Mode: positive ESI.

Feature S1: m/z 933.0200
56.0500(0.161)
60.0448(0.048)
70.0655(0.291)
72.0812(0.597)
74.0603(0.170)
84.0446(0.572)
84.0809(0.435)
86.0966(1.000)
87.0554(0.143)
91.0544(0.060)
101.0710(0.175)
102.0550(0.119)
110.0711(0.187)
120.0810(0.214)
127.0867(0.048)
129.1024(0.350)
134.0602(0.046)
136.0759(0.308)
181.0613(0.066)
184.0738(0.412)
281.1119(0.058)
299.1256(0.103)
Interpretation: Small ions: 136.0759 C8H10NO+, 129.1024 C6H13N2O+, 120.0810 C8H10N+, 110.0711 C5H8N3+, 102.0550 C4H8NO2+, 101.0710 C4H9N2O+, 91.0544 C7H7+, 87.0554 C3H7N2O+, 86.0966 C5H12N+, 84.0809 C5H10N+, 84.0446 C4H6NO+, 74.0603 C3H8NO+, 72.0812 C4H10N+, 70.0655 C4H8N+, 56.0500 C3H6N+. Commonly read as 136.0759 (tyrosine immonium), 120.0810 (phenylalanine immonium), 110.0711 (histidine immonium), though other structures fit. tR 4.7 min.

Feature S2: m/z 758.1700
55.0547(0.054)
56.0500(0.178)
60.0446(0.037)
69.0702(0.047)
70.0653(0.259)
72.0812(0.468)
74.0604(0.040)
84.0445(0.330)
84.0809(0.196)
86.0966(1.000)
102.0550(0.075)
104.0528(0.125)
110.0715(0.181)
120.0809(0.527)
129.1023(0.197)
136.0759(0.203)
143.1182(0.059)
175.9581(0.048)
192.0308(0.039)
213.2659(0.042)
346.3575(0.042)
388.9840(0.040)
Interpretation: Small ions: 143.1182 C7H15N2O+, 136.0759 C8H10NO+, 129.1023 C6H13N2O+, 120.0809 C8H10N+, 110.0715 C5H8N3+, 102.0550 C4H8NO2+, 86.0966 C5H12N+, 84.0809 C5H10N+, 84.0445 C4H6NO+, 72.0812 C4H10N+, 70.0653 C4H8N+, 56.0500 C3H6N+, 55.0547 C4H7+. Commonly read as 136.0759 (tyrosine immonium), 120.0809 (phenylalanine immonium), 110.0715 (histidine immonium), though other structures fit. tR 5.2 min.

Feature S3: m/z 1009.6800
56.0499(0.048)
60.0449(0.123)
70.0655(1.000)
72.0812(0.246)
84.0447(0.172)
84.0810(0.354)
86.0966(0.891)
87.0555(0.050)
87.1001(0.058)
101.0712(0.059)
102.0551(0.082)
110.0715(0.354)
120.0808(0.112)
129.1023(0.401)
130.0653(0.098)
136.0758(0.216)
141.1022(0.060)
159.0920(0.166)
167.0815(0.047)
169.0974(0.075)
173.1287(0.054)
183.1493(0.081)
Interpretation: Small ions: 173.1287 C8H17N2O2+, 169.0974 C8H13N2O2+, 159.0920 C10H11N2+, 141.1022 C7H13N2O+, 136.0758 C8H10NO+, 130.0653 C9H8N+, 129.1023 C6H13N2O+, 120.0808 C8H10N+, 110.0715 C5H8N3+, 102.0551 C4H8NO2+, 101.0712 C4H9N2O+, 86.0966 C5H12N+, 84.0810 C5H10N+, 84.0447 C4H6NO+, 72.0812 C4H10N+, 70.0655 C4H8N+, 60.0449 C2H6NO+. Commonly read as 159.0920 (tryptophan immonium), 136.0758 (tyrosine immonium), 110.0715 (histidine immonium), though other structures fit. tR 4.6 min.

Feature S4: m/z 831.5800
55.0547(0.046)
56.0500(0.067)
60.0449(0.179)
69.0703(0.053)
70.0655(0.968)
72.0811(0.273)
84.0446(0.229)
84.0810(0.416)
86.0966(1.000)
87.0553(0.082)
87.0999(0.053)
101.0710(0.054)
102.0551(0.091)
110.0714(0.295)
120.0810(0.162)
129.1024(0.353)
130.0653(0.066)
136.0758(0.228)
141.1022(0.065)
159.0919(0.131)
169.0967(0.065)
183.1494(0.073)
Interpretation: Small ions: 159.0919 C10H11N2+, 136.0758 C8H10NO+, 130.0653 C9H8N+, 129.1024 C6H13N2O+, 120.0810 C8H10N+, 110.0714 C5H8N3+, 102.0551 C4H8NO2+, 101.0710 C4H9N2O+, 87.0553 C3H7N2O+, 86.0966 C5H12N+, 84.0810 C5H10N+, 84.0446 C4H6NO+, 72.0811 C4H10N+, 70.0655 C4H8N+, 69.0703 C5H9+, 60.0449 C2H6NO+, 56.0500 C3H6N+. Commonly read as 136.0758 (tyrosine immonium), 120.0810 (phenylalanine immonium), 110.0714 (histidine immonium), though other structures fit. tR 4.6 min.

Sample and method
Sample origin: Mus musculus
Acquired on: Q Exactive
Study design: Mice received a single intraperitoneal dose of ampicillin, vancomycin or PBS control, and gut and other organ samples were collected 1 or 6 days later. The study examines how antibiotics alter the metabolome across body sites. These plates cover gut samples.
Extract: methanol-water (1:1)
Method: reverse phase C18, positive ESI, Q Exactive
Study: ABX 3D Mouse Plates 1-16
Keywords: 3DMouse
